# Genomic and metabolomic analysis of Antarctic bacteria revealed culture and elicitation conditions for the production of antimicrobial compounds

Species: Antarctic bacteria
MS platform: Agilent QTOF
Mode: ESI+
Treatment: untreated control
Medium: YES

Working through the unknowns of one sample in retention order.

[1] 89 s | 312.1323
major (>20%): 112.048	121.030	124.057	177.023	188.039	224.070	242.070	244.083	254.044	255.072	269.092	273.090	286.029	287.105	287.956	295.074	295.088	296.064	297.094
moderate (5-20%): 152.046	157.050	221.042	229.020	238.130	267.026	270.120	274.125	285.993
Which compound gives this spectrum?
Mass differences fit C2H2O to 270.120, C2H2O3 to 238.130. Formula: undetermined. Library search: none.

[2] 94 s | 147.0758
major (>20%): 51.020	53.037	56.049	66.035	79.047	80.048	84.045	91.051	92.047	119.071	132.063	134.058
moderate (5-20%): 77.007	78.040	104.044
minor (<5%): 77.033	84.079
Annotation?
C5H11N2O3+; most likely C5H10N2O3 as [M+H]+. No structure assigned.
Peaks:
  53.037 C4H5+ (CH6N2O3 lost)
  56.049 C3H6N+ (C2H5NO3 lost)
  66.035 C4H4N+ (CH7NO3 lost)
  84.045 C4H6NO+ (CH5NO2 lost)
  91.051 C2H7N2O2+ (C3H4O lost)
Candidates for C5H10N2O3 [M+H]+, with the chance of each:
  Glutamine, NC(=O)CCC(N)C(=O)O (22%)
  none of these (78%)

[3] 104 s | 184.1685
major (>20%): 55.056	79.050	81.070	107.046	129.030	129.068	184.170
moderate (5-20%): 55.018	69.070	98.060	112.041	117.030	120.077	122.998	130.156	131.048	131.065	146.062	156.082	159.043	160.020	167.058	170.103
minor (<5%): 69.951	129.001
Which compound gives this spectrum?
Best ion formula, uncertain: C11H22NO+. Some main peaks are unassigned, so the spectrum may be mixed.

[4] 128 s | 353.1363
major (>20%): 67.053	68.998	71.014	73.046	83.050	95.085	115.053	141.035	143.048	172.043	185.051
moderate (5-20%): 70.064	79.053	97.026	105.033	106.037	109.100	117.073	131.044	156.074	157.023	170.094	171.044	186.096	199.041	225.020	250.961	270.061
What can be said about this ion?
Fragments with one fitting formula: 83.050 C5H7O+, 71.014 C3H3O2+, 70.064 C4H8N+. Commonly read as 70.064 (proline immonium), though other structures fit. Formula: undetermined. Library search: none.

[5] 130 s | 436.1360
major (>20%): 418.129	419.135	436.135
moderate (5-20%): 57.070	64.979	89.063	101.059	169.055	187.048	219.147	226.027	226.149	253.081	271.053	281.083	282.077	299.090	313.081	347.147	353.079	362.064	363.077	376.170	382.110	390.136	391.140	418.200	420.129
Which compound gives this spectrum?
Fragments with one fitting formula: 57.070 C4H9+. Candidate ion formulas, none certain: C21H22F3N3O2P+ (91% of fragment height). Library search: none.

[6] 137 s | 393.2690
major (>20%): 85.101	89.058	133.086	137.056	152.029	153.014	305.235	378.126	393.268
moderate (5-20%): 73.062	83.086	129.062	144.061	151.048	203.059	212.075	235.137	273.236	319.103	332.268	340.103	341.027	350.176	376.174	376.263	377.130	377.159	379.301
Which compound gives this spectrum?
Fragments with one fitting formula: 85.101 C6H13+, 83.086 C6H11+. Formula: undetermined. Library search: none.

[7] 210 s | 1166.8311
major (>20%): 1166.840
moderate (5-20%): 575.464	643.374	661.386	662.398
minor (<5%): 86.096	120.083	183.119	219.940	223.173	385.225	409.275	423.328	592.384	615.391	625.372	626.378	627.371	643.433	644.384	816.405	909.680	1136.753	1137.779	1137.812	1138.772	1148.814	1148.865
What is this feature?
Mass differences fit H2O to 1148.814. Fragments with one fitting formula: 86.096 C5H12N+. Commonly read as 86.096 (leucine or isoleucine immonium), though other structures fit. Formula: undetermined. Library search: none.
